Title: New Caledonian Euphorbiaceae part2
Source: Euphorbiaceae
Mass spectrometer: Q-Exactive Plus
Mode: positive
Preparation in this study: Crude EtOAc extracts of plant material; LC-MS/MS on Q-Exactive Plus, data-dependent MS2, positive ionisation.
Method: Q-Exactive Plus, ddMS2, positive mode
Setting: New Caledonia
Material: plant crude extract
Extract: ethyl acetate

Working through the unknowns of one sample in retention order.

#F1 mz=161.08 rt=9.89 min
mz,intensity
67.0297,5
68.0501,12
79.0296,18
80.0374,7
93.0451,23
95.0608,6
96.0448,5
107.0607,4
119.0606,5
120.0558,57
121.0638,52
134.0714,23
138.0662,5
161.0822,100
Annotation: By mass alone: 107.0607 C6H7N2+, 96.0448 C5H6NO+, 95.0608 C5H7N2+, 93.0451 C5H5N2+, 79.0296 C4H3N2+, 68.0501 C4H6N+, 67.0297 C3H3N2+.

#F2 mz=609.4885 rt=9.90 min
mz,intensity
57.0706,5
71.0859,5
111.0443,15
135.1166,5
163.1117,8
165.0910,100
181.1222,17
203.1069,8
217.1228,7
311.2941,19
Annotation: By mass alone: 163.1117 C11H15O+, 111.0443 C6H7O2+, 57.0706 C4H9+.

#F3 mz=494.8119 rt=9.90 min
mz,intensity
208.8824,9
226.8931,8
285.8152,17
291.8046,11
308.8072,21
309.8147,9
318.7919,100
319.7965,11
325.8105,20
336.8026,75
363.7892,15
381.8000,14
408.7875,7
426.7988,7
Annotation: Reads as inorganic or metal-containing ion.

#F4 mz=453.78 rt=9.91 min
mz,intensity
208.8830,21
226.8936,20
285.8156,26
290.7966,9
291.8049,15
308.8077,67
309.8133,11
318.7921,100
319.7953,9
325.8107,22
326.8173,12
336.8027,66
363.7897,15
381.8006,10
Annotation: Reads as inorganic or metal-containing ion.

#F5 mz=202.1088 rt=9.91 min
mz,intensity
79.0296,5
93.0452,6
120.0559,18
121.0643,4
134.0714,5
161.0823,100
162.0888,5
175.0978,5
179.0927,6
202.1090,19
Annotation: By mass alone: 161.0823 C8H9N4+, 134.0714 C7H8N3+, 120.0559 C6H6N3+, 93.0452 C5H5N2+, 79.0296 C4H3N2+.

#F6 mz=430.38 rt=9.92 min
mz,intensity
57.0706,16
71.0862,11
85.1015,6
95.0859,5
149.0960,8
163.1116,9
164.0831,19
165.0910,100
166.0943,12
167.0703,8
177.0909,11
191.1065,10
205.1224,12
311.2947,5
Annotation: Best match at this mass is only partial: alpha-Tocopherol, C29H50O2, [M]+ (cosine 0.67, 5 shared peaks). By mass alone: 149.0960 C10H13O+, 95.0859 C7H11+, 85.1015 C6H13+, 71.0862 C5H11+.

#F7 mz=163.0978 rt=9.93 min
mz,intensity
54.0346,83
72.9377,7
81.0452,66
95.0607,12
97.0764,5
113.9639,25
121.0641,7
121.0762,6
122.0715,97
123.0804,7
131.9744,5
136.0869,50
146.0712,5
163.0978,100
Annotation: By mass alone: 136.0869 C7H10N3+, 123.0804 C8H11O+, 122.0715 C6H8N3+, 121.0762 C7H9N2+, 95.0607 C5H7N2+, 81.0452 C4H5N2+.

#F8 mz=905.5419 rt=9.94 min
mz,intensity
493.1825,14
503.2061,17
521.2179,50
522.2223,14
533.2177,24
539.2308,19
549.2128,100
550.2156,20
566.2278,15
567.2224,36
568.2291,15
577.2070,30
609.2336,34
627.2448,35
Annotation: No annotation.
